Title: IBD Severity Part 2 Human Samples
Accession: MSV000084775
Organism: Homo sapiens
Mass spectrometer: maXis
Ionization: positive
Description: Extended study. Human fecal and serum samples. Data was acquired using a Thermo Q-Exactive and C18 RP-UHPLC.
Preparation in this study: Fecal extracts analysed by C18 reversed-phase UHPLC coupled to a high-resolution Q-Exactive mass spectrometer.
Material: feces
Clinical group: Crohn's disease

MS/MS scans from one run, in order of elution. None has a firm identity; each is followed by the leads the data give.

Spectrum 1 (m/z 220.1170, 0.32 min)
    160.0600;999 C7H6N5+
    148.0607;439 C6H6N5+
    119.0334;160 C5H3N4+
    220.1178;130 C10H14N5O+ precursor
    186.0768;116 C9H8N5+
    136.0608;99 C5H6N5+ protonated adenine
    161.0630;89
    202.1072;78 C10H12N5+
    187.0816;76
    133.0490;63 C6H5N4+
    121.0503;55 C5H5N4+
    132.0786;53
    84.0807;46 C5H10N+
    149.0658;46
    106.0377;43 C5H4N3+
    122.0573;33
    135.0650;32
Result: Likely Zeatin, CC(=CCNc1nc[nH]c2ncnc1-2)CO (C10H13N5O, [M+H]+). Class: Imidazopyrimidines. Confidence 0.71.
Structure candidates for C10H13N5O [M+H]+, most likely first: 71% Zeatin, CC(=CCNc1nc[nH]c2ncnc1-2)CO; 3% CC1(C)OC1CNc1ncnc2nc[nH]c12 (in silico); 26% something else

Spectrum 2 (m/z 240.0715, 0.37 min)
    135.0286;999 C5H3N4O+
    152.0554;695 C5H6N5O+ protonated guanine
    153.0392;275 C5H5N4O2+
    110.0331;186 C4H4N3O+
    136.0321;49
    166.0959;49
    109.0498;45
    123.0670;42
    179.0567;39
    122.0321;33
    136.0791;31
    176.0665;30
    150.0549;29
    134.0436;29
    84.0797;26
    146.0570;26
    82.0383;25
    128.0429;23
    122.0600;23
Result: Likely 9-Carboxymethoxymethylguanine, Nc1nc2c(ncn2COCC(=O)O)c(=O)[nH]1 (C8H9N5O4, [M+H]+). Class: Imidazopyrimidines. Confidence 0.79.
Structure candidates for C8H9N5O4 [M+H]+, most likely first: 79% 9-Carboxymethoxymethylguanine, Nc1nc2c(ncn2COCC(=O)O)c(=O)[nH]1; 4% 2-[[(6-oxo-1,7-dihydropurin-2-yl)amino]methoxy]acetic acid, O=C(O)COCNc1nc2nc[nH]c2c(=O)[nH]1; 17% something else

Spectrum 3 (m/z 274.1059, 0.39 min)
    215.0929;999
    200.0701;452 C12H10NO2+
    274.1063;120 C15H16NO4+ precursor
    216.0964;89
    154.0634;82 C11H8N+
    172.0739;75 C11H10NO+
    201.0745;52
    214.0835;34
    182.0585;29
    144.0796;28
    108.0437;25
    217.0979;23
    130.0642;22
Result: Ion C15H16NO4+, likely [M+H]+ of C15H15NO4; structure open. Confidence 0.74.

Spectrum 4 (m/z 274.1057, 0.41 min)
    215.0934;999
    200.0700;395 C12H10NO2+
    172.0748;183 C11H10NO+
    216.0972;132
    274.1075;124 C15H16NO4+ precursor
    201.0721;56
    144.0782;55 C10H10N+
Result: Ion C15H16NO4+, likely [M+H]+ of C15H15NO4; structure open. Confidence 0.75.

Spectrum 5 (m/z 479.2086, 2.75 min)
    479.2100;999 C25H32N2NaO6+ precursor
    405.1732;337
    70.0633;165 C4H8N+
    477.1663;98
    406.1716;91
    184.1063;89 C11H15NNa+
    176.0639;81
    331.1346;78
    397.1480;76
    287.1140;75 C17H16N2NaO+
    395.0100;72
    224.1393;71
    461.1982;71 C25H30N2NaO5+
    215.0730;70
    405.1400;69 C21H22N2NaO5+
    166.0929;68
    134.0943;65
    233.0856;65 C10H14N2NaO3+
    243.0602;65
    227.0670;65
    360.1597;65 C23H22NO3+
    301.1106;63 C14H18N2NaO4+
Result: Ion formula probably C25H32N2NaO6+. This ion alone may not settle the call. Confidence 0.65.

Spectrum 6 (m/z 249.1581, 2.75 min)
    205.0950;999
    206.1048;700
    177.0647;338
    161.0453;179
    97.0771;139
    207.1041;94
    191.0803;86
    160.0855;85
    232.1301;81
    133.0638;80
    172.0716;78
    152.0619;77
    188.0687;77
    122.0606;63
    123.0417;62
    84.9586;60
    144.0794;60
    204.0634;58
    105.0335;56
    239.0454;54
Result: Formula candidates: C14H21N2O2+, score 0.89. Top candidate: [M+H]+ of C14H20N2O2. If C14H21N2O2+: fragments: 232.1301 C14H18NO2+, 205.0950 C11H13N2O2+, 191.0803 C10H11N2O2+, 177.0647 C9H9N2O2+, 144.0794 C10H10N+, 133.0638 C9H9O+, 123.0417 C7H7O2+, 105.0335 C7H5O+. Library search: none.

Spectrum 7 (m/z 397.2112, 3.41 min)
    165.0770;999
    164.0697;248 C9H10NO2+
    397.2120;164 C23H29N2O4+ precursor
    166.0819;151
    151.0606;41
    123.0438;27
    146.0588;26
    167.0847;25
    379.2004;21
Result: Ion formula probably C23H29N2O4+. Confidence 0.60.

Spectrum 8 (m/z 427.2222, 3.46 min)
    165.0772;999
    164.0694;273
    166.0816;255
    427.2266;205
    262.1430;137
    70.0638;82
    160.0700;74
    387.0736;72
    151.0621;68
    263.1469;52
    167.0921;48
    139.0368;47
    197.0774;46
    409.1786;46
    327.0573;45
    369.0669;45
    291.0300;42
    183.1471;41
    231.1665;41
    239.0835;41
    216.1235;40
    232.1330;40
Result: By mass alone: 70.0638 C4H8N+. Formula candidates: C24H31N2O5+, score 0.31. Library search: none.

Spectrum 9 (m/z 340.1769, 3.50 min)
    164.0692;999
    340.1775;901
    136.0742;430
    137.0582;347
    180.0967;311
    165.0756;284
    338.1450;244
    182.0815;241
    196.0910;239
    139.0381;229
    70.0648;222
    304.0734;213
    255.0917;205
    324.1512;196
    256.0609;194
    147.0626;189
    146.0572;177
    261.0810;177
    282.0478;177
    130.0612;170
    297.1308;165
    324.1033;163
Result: By mass alone: 70.0648 C4H8N+. Often a marker: 70.0648 (proline immonium); isomers are possible. Formula candidates: C17H26NO6+, score 0.09. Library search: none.

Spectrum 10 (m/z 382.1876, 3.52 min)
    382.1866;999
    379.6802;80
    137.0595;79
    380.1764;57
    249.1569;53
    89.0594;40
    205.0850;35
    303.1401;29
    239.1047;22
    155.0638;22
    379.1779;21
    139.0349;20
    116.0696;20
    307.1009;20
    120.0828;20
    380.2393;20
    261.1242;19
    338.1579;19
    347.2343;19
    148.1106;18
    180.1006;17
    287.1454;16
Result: By mass alone: 116.0696 C5H10NO2+, 89.0594 C4H9O2+. Often a marker: 89.0594 (polyethylene glycol unit); isomers are possible. No formula scored well. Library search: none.

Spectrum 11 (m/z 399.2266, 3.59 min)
    137.0577;999 C8H9O2+
    397.2131;777
    243.0643;464 C14H11O4+
    399.2270;450 C23H31N2O4+ precursor
    263.1747;415
    275.1734;324 C16H23N2O2+
    258.0912;310
    223.0762;210
    261.1589;201
    91.0519;192 C7H7+
    119.0477;192 C8H7O+
    178.0855;180 C10H12NO2+
    259.0927;164 C15H15O4+
    138.0632;140
    225.0549;135
    272.1271;126 C16H18NO3+
    164.0702;123 C9H10NO2+
    123.0441;122 C7H7O2+
    161.0625;115
    189.0742;107
    196.0828;107
    233.1300;107 C18H17+
Result: Ion C23H31N2O4+, likely [M+H]+ of C23H30N2O4; structure open. A better scan would help confirm this. Confidence 0.73.

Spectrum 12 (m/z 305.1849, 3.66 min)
    180.1004;999 C10H14NO2+
    108.0791;272 C7H10N+
    120.0795;260 C8H10N+
    124.0733;249 C7H10NO+
    245.1624;217 C15H21N2O+
    138.0892;201 C8H12NO+
    95.0832;151 C7H11+
    121.0868;130
    162.0889;117 C10H12NO+
    181.1037;117
    166.0866;90
    122.0919;55
    67.0532;41 C5H7+
    167.0963;39
    123.0665;37
    217.1640;36
    243.1172;35
    93.0685;34
    198.0917;32
    124.9888;32
    186.1264;32
    202.1564;32
Result: Ion formula probably C17H25N2O3+. Confidence 0.66.

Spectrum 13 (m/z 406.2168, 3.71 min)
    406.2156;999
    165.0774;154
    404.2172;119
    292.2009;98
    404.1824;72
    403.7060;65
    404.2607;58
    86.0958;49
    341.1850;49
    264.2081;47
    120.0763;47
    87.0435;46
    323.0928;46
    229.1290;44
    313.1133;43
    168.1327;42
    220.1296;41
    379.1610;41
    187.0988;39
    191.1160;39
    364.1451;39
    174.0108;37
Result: By mass alone: 87.0435 C4H7O2+, 86.0958 C5H12N+. Often a marker: 86.0958 (leucine or isoleucine immonium); isomers are possible. No formula scored well. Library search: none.

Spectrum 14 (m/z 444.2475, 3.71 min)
    301.1531;999
    150.0540;535 C8H8NO2+
    299.1376;346
    151.0773;297
    317.1506;285 C22H21O2+
    302.1592;198
    227.1187;178
    139.0416;175
    229.1264;175
    444.2457;171 C24H34N3O5+ precursor
    277.0911;170
    152.0717;167
    361.1373;161
    318.1505;158
    154.0916;140
    123.0416;137
    260.1061;137
    70.0651;119 C4H8N+
    180.0978;117
    165.0784;113
    91.0536;110 C7H7+
    168.1009;109 C9H14NO2+
Result: Ion formula probably C24H34N3O5+. A better scan would help confirm this. Confidence 0.75.

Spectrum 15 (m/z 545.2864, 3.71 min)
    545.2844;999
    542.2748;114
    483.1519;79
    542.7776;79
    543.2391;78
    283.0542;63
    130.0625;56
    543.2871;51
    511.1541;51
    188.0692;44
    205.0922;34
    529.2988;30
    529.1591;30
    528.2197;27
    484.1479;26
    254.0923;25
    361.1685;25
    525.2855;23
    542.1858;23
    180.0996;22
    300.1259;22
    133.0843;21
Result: Ion formula probably C30H37N6O4+. This spectrum alone may not be enough to confirm it.

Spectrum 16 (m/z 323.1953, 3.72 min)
    108.0794;999 C7H10N+
    180.1003;682 C10H14NO2+
    168.0996;223 C9H14NO2+
    120.0805;116 C8H10N+
    124.0733;111 C7H10NO+
    138.0901;108 C8H12NO+
    156.0999;96 C8H14NO2+
    121.0868;84
    245.1644;83 C15H21N2O+
    95.0833;80 C7H11+
    181.1042;72
    166.0856;70 C9H12NO2+
    109.0827;66
    150.0905;62 C9H12NO+
    162.0885;57 C10H12NO+
    148.0734;43 C9H10NO+
    163.0728;40
    110.0949;38
    123.0652;33
    139.0936;30
    107.0710;29
    111.0791;29
Result: Ion formula probably C17H27N2O4+. Confidence 0.64.

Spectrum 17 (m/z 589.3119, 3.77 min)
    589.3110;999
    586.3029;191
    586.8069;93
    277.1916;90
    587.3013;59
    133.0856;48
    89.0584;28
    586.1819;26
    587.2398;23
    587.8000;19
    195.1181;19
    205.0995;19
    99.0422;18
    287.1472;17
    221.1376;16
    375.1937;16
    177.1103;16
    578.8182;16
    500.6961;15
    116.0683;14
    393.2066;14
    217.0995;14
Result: By mass alone: 116.0683 C5H10NO2+, 89.0584 C4H9O2+. No formula scored well. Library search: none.

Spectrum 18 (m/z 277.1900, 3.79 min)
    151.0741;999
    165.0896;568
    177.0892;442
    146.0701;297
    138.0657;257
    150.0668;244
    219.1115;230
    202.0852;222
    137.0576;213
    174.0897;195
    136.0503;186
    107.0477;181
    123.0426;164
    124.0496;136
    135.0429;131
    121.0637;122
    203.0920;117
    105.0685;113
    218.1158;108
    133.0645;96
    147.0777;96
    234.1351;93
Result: Losses from the precursor: C3H9N to 218.1158. Formula candidates: C16H25N2O2+, score 0.87. Top candidate: [M+H]+ of C16H24N2O2. If C16H25N2O2+: peaks explained: 219.1115 C12H15N2O2+, 218.1158 C13H16NO2+, 177.0892 C11H13O2+, 174.0897 C11H12NO+, 165.0896 C10H13O2+, 151.0741 C9H11O2+, 147.0777 C10H11O+, 137.0576 C8H9O2+, 135.0429 C8H7O2+, 133.0645 C9H9O+, 123.0426 C7H7O2+, 121.0637 C8H9O+, 107.0477 C7H7O+, 105.0685 C8H9+. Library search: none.

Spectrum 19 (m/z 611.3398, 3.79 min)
    611.3363;999 C33H47N4O7+ precursor
    470.2656;583 C31H36NO3+
    486.2602;388
    345.1799;331
    471.2679;149
    487.2660;142
    608.3156;110
    609.3223;88
    180.0992;77 C10H14NO2+
    346.1881;68 C22H24N3O+
    277.1888;51 C16H25N2O2+
    343.1693;45
    593.3407;41
    133.0836;40
    608.8204;40
    327.1170;40
    155.0694;39 C8H11O3+
    139.0337;38 C2H7N2O5+
    344.1676;37 C16H26NO7+
    299.1438;33 C15H23O6+
    182.0786;30 C9H12NO3+
    482.1404;30
Result: Ion formula probably C33H47N4O7+. Confidence 0.64.

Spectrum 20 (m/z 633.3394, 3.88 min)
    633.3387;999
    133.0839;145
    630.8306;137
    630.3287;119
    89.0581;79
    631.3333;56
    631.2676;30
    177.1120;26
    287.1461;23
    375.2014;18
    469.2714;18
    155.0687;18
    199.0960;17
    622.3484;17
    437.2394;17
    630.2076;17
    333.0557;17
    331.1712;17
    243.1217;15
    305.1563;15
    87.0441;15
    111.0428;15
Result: By mass alone: 89.0581 C4H9O2+, 87.0441 C4H7O2+. Often a marker: 89.0581 (polyethylene glycol unit); isomers are possible. No formula scored well. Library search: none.

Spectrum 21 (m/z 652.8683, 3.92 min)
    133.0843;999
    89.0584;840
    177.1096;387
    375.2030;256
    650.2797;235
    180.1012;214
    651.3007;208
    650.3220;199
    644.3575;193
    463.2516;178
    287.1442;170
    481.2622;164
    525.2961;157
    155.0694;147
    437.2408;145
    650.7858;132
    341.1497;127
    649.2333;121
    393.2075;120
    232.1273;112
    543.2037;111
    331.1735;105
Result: By mass alone: 89.0584 C4H9O2+. Often a marker: 89.0584 (polyethylene glycol unit); isomers are possible. No formula scored well. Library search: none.

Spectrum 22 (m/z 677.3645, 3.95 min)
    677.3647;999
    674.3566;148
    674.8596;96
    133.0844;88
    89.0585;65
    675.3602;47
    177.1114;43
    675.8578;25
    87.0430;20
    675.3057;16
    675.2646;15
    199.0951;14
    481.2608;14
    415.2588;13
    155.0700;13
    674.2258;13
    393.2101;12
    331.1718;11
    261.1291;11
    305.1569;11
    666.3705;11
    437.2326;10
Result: By mass alone: 89.0585 C4H9O2+, 87.0430 C4H7O2+. Often a marker: 89.0585 (polyethylene glycol unit); isomers are possible. No formula scored well. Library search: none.
